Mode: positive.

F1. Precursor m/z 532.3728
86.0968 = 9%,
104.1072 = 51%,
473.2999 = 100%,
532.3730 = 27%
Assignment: Precursor loses C3H9N to 473.2999. Peaks explained: 473.2999 C23H47NaO6P+, 104.1072 C5H14NO+, 86.0968 C5H12N+. Probably PC O-18:0, C26H56NO6P, as [M+Na]+. Estimated probability 0.74. It comes off at 193 s. Energy setting: 25.

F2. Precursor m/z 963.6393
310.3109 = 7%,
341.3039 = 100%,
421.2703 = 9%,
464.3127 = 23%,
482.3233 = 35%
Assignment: Fragments: 464.3127 C23H47NO6P+, 310.3109 C20H40NO+. Ion formula C46H97N2O14P2+; adduct and structure open. It comes off at 186 s. Energy setting: 25.

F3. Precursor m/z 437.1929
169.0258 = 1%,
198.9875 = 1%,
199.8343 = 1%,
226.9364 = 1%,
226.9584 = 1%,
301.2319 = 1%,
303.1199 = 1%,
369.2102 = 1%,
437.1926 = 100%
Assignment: Tentative composition C24H30NaO6+. A better scan would help confirm this. It comes off at 192 s. Energy setting: 25.

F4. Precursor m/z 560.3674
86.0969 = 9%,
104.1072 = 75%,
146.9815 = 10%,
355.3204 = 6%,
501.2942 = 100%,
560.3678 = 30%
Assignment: Precursor loses C3H9N to 501.2942. Main product ions: 501.2942 C24H47NaO7P+, 146.9815 C2H5NaO4P+, 104.1072 C5H14NO+. C27H56NNaO7P+; most likely C27H56NO7P as [M+Na]+. No structure assigned. Likely class: Glycerophospholipids. Estimated probability 0.97. It comes off at 192 s. Energy setting: 25.

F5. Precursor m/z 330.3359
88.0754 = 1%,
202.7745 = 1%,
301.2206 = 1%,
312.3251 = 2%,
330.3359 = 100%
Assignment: Ion formula C20H44NO2+; adduct and structure open. A better scan would help confirm this. It comes off at 189 s. Energy setting: 25.

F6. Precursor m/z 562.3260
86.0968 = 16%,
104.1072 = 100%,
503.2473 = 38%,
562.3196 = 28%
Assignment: Probably LPC 18:0, C26H54NO7P, as [M+K]+. This ion alone may not settle the call. Estimated probability 0.84. It comes off at 191 s. Energy setting: 25.

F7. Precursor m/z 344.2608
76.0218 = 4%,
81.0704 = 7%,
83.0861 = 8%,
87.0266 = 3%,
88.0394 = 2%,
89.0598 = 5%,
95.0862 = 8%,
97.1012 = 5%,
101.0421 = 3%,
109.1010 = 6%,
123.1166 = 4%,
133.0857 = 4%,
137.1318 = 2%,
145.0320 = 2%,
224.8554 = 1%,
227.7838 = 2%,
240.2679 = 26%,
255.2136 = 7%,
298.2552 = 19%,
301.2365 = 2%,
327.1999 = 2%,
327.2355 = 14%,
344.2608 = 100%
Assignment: Precursor loses NH3 to 327.2355. C19H38NO2S+; most likely C19H37NO2S as [M+H]+. No structure assigned. Likely class: Carboxylic acids and derivatives. Estimated probability 0.90. It comes off at 190 s. Energy setting: 25.
Candidates for C19H37NO2S [M+H]+, with the chance of each: 22% CCCCCCCCCCCCCCCC1NC(C(=O)O)CS1 (in silico); 78% none of these

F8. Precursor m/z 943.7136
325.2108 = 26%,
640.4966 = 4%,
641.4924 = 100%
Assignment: Tentative composition C57H101KNaO6+. This ion alone may not settle the call. Estimated probability 0.57. It comes off at 194 s. Energy setting: 25.

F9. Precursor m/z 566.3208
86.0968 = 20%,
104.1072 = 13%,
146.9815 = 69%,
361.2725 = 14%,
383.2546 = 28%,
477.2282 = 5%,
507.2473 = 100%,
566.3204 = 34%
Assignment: Fragment formulas: 507.2473 C25H41NaO7P+, 146.9815 C2H5NaO4P+. Probably LPC 20:4, C28H50NO7P, as [M+Na]+. Estimated probability 0.85. It comes off at 196 s. Energy setting: 25.

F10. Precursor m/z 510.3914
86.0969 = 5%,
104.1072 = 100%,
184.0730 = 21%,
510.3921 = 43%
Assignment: Probably LPC O-18:0, C26H56NO6P, as [M+H]+. Estimated probability 0.76. It comes off at 189 s. Energy setting: 25.

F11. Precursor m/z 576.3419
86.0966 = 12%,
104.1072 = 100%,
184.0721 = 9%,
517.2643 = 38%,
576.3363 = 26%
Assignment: A weak lead: LPC 19:0, C27H56NO7P, [M+K]+. This ion alone may not settle the call. Estimated probability 0.51. It comes off at 194 s. Energy setting: 25.

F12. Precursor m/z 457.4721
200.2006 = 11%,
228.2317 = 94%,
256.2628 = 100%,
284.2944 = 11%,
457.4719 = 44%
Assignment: Ranked ion formulas (unconfirmed): C28H61N2O2+, score 0.61. Top candidate: [M+H]+ of C28H60N2O2. Under C28H61N2O2+: fragment formulas: 284.2944 C18H38NO+, 256.2628 C16H34NO+, 228.2317 C14H30NO+, 200.2006 C12H26NO+. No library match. It comes off at 192 s. Energy setting: 25.

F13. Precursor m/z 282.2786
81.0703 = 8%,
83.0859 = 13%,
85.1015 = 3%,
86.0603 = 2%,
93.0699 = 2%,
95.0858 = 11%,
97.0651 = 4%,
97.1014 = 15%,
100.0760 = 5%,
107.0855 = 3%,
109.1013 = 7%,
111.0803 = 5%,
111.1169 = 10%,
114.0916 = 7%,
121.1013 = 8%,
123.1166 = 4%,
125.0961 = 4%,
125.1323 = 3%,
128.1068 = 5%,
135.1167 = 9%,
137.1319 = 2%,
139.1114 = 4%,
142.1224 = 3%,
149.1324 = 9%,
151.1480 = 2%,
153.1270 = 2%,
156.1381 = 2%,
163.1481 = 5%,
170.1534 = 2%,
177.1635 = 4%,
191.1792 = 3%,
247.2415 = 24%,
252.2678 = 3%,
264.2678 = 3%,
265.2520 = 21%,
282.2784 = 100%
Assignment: Precursor loses NH3 to 265.2520, H2O + NH3 to 247.2415. A weak lead: FA 18:1 amide, C18H35NO, [M+H]+. Estimated probability 0.63. It comes off at 194 s. Energy setting: 25.

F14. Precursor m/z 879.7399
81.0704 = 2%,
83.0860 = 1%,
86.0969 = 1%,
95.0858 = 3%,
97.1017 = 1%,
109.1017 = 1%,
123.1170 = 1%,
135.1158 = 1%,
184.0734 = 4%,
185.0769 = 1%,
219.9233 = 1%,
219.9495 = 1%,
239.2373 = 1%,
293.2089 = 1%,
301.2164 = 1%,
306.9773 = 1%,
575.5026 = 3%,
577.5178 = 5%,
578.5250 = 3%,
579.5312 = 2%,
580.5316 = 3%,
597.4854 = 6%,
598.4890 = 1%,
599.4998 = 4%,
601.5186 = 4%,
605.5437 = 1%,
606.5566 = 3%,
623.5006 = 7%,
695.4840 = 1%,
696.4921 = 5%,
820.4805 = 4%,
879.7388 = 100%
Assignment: Small ions: 95.0858 C7H11+, 86.0969 C5H12N+, 81.0704 C6H9+. No confident formula. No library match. It comes off at 193 s. Energy setting: 25.

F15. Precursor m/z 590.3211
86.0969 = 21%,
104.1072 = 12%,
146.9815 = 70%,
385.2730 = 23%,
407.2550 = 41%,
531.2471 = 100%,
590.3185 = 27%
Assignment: Probably LPC 22:6, C30H50NO7P, as [M+Na]+. Estimated probability 0.72. It comes off at 193 s. Energy setting: 25.

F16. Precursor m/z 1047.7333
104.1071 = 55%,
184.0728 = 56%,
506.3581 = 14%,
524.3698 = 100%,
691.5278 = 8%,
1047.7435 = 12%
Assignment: Ion formula C52H109N2O14P2+; adduct and structure open. Likely class: Glycerophospholipids. Estimated probability 0.99. It comes off at 186 s. Energy setting: 25.

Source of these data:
Organism: Mus musculus
Mass spectrometer: Thermo Q Exactive Plus Orbitrap
Sample metadata: treatment: 24 h fasting then N-acetylcysteine; time: 3 h NAC; material: liver; genotype: wild type; method: positive mode, reversed phase C18; chromatography: Reversed phase; ACQUITY UPLC CSH C18 (100 x 2.1mm,1.7um)
Project: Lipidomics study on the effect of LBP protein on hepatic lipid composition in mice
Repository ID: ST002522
